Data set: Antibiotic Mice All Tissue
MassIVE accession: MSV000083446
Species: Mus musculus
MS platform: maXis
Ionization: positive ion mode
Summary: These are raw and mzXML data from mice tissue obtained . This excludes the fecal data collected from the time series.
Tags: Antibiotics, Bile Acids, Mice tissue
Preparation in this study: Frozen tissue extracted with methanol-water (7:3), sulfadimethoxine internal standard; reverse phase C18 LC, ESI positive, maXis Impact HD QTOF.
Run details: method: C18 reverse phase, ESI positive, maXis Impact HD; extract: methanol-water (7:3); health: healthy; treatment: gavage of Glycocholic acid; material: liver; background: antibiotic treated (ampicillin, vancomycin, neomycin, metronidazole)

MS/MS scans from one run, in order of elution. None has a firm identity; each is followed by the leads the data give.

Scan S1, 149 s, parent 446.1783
[93.044,6] (C5H5N2+)
[99.054,5]
[101.071,5] (C4H9N2O+)
[105.031,5]
[106.021,6]
[107.046,5]
[112.076,10] (C6H10NO+)
[120.045,51] (C7H6NO+)
[130.030,5]
[134.060,9] (C8H8NO+)
[136.057,6]
[140.077,7]
[141.057,16] (C10H7N+•)
[152.058,9]
[153.064,7]
[156.074,5]
[164.056,7]
[165.062,12]
[166.072,55]
[178.081,9]
[179.045,5] (C8H7N2O3+)
[180.086,13]
[181.067,7]
[182.995,5]
[185.035,6]
[185.059,5] (C12H9O2+)
[245.143,5]
[249.027,5]
[263.992,5]
[272.134,5]
[278.088,6] (C11H12N5O4+)
[299.125,100]
[300.134,22] (C16H18N3O3+)
[317.142,12]
[318.151,8]
[346.166,6]
Result: [M+H]+ of C19H23N7O6, probably Tetrahydrofolic acid, Nc1nc2c(c(=O)[nH]1)NC(CNc1ccc(C(=O)NC(CCC(=O)O)C(=O)O)cc1)CN2.
Possible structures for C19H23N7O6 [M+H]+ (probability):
- Tetrahydrofolic acid, Nc1nc2c(c(=O)[nH]1)NC(CNc1ccc(C(=O)NC(CCC(=O)O)C(=O)O)cc1)CN2: 0.79
- other: 0.21

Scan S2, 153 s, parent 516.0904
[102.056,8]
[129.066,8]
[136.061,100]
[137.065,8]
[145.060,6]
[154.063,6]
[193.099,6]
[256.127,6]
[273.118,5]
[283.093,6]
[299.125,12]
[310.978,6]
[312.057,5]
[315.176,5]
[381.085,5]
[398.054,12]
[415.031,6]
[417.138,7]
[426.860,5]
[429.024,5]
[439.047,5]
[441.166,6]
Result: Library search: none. Formula: undetermined. Low-mass fragments fit 129.066 C5H9N2O2+, 102.056 C4H8NO2+.

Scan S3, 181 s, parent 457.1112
[81.033,4]
[98.985,11]
[129.065,4] (C5H9N2O2+)
[136.062,9]
[141.104,4]
[147.099,6]
[159.094,10]
[172.085,26] (C3H15N3O3P+)
[175.090,6]
[184.090,4]
[198.064,4]
[198.100,4]
[200.080,10] (C4H15N3O4P+)
[209.115,4]
[214.101,6]
[216.076,25] (C11H10N3O2+)
[217.077,8]
[218.089,8]
[219.086,5] (C9H15O6+)
[227.113,6]
[243.087,100]
[244.089,11]
[272.096,4]
[285.096,4]
[316.127,6]
[341.120,9]
[359.131,35]
[360.127,8]
[377.041,4]
[377.140,8]
[379.017,4]
[396.091,6]
[414.103,6]
[421.090,11] (C17H18N4O7P+ loss of 2 H2O)
[439.102,21] (C17H20N4O8P+ loss of H2O)
[457.114,6] (C17H22N4O9P+ precursor)
Result: [M+H]+ of C17H21N4O9P, probably flavin mononucleotide, Cc1cc2nc3c(O)nc(=O)nc-3n(CC(O)C(O)C(O)COP(=O)(O)O)c2cc1C.
Possible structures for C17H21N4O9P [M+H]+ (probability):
- flavin mononucleotide, Cc1cc2nc3c(O)nc(=O)nc-3n(CC(O)C(O)C(O)COP(=O)(O)O)c2cc1C: 0.81
- Cc1cc2nc3c(=O)[nH]c(=O)nc-3n(CC(O)C(OP(=O)(O)O)C(O)CO)c2cc1C: 0.03
- other: 0.16

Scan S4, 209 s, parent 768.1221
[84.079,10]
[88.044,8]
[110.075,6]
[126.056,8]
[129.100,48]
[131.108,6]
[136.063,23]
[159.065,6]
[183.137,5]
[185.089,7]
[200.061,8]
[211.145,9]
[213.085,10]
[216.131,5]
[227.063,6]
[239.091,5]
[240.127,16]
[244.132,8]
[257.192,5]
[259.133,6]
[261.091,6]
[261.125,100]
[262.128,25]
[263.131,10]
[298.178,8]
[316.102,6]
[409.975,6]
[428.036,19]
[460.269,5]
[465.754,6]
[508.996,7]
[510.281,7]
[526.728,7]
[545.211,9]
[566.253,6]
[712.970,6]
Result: [M+H]+ of C21H36N7O16P3S, probably Coenzyme a, CC(C)(COP(=O)(O)OP(=O)(O)OCC1OC(n2cnc3c(N)ncnc32)C(O)C1OP(=O)(O)O)C(O)C(=O)NCCC(=O)NCCS.
Possible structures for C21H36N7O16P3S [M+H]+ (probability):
- Coenzyme a, CC(C)(COP(=O)(O)OP(=O)(O)OCC1OC(n2cnc3c(N)ncnc32)C(O)C1OP(=O)(O)O)C(O)C(=O)NCCC(=O)NCCS: 0.80
- CC(C)(COP(=O)(O)OP(=O)(O)OCC1OC(n2cnc3c(N)ncnc32)C(OP(=O)(O)O)C1O)C(O)C(=O)NCCC(=O)NCCS: 0.08
- CC(C)(CC(O)C(=O)NCCC(=O)NCCS)OP(=O)(O)OP(=O)(O)OCC1OC(n2cnc3c(N)ncnc32)C(O)C1OP(=O)(O)O: 0.04
- other: 0.08

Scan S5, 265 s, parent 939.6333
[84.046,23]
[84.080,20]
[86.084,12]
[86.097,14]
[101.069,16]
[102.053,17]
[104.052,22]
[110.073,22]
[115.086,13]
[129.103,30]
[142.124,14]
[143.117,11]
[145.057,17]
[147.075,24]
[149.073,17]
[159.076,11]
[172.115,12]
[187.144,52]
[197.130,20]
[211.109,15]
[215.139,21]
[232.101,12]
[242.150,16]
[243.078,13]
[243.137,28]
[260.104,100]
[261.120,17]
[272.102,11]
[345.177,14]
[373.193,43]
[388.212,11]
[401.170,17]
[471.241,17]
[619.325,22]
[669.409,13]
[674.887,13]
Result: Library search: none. Formula: undetermined. Low-mass fragments fit 159.076 C6H11N2O3+, 129.103 C6H13N2O+, 115.086 C5H11N2O+, 86.097 C5H12N+.

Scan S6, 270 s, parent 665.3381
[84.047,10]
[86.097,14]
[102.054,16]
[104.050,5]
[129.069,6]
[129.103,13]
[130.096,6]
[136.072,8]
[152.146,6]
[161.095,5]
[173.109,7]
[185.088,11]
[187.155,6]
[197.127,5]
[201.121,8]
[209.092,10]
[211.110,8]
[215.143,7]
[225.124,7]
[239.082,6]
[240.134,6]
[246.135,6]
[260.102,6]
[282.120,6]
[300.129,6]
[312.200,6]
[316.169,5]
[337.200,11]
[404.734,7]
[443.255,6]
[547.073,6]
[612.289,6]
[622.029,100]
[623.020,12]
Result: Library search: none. Formula: undetermined. Low-mass fragments fit 129.103 C6H13N2O+, 104.050 C7H6N+.

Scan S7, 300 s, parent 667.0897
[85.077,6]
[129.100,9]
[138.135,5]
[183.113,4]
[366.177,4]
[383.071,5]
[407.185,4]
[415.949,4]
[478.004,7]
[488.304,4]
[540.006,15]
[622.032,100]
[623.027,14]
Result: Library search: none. Formula: undetermined. Precursor loses C2H7N to 622.032.

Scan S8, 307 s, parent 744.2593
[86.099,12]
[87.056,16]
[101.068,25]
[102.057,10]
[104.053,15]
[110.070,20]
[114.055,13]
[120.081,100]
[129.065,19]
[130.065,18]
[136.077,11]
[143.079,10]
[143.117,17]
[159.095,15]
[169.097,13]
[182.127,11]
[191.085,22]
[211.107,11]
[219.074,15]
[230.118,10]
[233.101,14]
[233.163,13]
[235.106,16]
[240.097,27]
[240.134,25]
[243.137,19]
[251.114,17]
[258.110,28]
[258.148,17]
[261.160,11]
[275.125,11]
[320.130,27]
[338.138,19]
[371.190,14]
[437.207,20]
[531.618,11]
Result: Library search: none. Formula: undetermined. Low-mass fragments fit 169.097 C8H13N2O2+, 130.065 C9H8N+, 129.065 C5H9N2O2+, 120.081 C8H10N+, 114.055 C5H8NO2+, 87.056 C3H7N2O+.

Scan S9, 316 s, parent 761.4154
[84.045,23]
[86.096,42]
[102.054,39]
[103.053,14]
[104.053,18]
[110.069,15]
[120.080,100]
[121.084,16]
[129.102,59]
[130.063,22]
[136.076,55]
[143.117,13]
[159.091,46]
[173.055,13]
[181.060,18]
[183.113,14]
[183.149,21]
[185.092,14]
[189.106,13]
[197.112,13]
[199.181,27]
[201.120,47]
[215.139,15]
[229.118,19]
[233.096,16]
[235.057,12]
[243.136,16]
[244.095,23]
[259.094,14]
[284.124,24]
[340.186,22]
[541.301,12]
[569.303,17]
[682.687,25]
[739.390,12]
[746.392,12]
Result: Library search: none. Formula: undetermined. Low-mass fragments fit 173.055 C6H9N2O4+, 159.091 C10H11N2+, 136.076 C8H10NO+, 129.102 C6H13N2O+, 120.080 C8H10N+, 102.054 C4H8NO2+, 86.096 C5H12N+, 84.045 C4H6NO+.

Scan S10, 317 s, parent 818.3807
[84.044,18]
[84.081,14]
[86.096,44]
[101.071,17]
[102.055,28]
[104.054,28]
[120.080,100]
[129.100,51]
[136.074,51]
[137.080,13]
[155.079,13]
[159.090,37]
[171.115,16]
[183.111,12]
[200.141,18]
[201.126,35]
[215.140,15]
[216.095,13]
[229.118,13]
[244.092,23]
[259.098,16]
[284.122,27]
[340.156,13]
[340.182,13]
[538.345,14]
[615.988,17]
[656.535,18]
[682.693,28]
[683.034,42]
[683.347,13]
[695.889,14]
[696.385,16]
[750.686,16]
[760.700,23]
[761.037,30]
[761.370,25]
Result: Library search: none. Formula: undetermined. Low-mass fragments fit 120.080 C8H10N+, 102.055 C4H8NO2+, 101.071 C4H9N2O+, 86.096 C5H12N+, 84.081 C5H10N+.

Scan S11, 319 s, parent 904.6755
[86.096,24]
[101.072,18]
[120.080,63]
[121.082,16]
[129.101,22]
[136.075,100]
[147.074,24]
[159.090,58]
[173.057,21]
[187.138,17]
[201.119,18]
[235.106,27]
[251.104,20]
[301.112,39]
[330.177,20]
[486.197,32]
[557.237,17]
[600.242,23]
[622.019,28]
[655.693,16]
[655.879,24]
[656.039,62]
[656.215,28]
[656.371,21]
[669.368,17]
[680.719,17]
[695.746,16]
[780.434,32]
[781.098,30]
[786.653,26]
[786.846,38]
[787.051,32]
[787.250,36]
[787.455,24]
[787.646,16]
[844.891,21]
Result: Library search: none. Formula: undetermined. Low-mass fragments fit 120.080 C8H10N+, 86.096 C5H12N+.

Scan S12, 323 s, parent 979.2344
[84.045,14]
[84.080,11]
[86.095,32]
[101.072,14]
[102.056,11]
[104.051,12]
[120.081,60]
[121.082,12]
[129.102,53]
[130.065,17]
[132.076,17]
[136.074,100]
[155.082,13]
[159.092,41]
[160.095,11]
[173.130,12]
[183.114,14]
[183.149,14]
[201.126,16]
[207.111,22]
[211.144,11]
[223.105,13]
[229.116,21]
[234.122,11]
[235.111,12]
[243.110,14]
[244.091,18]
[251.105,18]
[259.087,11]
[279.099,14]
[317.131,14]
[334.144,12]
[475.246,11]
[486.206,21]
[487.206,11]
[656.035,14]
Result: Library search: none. Formula: undetermined. Low-mass fragments fit 155.082 C7H11N2O2+, 130.065 C9H8N+, 120.081 C8H10N+, 101.072 C4H9N2O+, 84.080 C5H10N+, 84.045 C4H6NO+.

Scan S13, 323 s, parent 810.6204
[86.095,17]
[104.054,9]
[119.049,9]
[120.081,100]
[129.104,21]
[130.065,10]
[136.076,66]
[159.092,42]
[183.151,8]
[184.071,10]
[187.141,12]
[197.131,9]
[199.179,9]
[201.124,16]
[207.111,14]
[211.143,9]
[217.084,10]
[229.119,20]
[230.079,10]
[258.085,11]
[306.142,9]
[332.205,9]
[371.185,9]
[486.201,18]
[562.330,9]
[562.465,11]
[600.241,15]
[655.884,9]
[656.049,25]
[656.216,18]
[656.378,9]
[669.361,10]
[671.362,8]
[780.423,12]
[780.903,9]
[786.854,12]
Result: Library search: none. Formula: undetermined. Low-mass fragments fit 159.092 C10H11N2+, 136.076 C8H10NO+, 130.065 C9H8N+, 120.081 C8H10N+.

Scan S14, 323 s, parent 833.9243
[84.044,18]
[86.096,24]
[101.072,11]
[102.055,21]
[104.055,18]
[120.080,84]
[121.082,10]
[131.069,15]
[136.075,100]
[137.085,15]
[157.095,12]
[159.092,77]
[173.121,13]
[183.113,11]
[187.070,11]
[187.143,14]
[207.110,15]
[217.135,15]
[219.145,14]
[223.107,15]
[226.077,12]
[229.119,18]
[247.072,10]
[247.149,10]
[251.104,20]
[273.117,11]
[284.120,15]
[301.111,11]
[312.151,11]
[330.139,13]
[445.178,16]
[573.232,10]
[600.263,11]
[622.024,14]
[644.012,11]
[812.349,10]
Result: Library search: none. Formula: undetermined. Low-mass fragments fit 159.092 C10H11N2+, 120.080 C8H10N+, 102.055 C4H8NO2+, 84.044 C4H6NO+.

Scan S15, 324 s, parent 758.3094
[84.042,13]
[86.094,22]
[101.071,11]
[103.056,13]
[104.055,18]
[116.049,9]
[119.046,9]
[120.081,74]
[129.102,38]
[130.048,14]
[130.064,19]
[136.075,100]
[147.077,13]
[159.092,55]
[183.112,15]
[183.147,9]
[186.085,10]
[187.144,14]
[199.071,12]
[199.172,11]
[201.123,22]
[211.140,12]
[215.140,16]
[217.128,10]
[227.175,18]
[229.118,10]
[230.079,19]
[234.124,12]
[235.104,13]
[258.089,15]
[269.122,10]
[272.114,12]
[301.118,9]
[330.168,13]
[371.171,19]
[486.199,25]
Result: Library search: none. Formula: undetermined. Low-mass fragments fit 159.092 C10H11N2+, 129.102 C6H13N2O+, 120.081 C8H10N+, 116.049 C8H6N+, 101.071 C4H9N2O+.

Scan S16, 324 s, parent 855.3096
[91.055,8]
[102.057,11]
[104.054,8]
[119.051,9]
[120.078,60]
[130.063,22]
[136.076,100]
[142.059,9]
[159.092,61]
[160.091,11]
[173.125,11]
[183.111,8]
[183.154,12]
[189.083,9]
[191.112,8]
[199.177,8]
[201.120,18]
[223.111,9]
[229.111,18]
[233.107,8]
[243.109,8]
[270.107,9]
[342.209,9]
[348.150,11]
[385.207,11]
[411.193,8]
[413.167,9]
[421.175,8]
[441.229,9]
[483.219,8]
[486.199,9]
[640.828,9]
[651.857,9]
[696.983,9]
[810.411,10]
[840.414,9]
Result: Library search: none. Formula: undetermined. Low-mass fragments fit 159.092 C10H11N2+, 136.076 C8H10NO+.
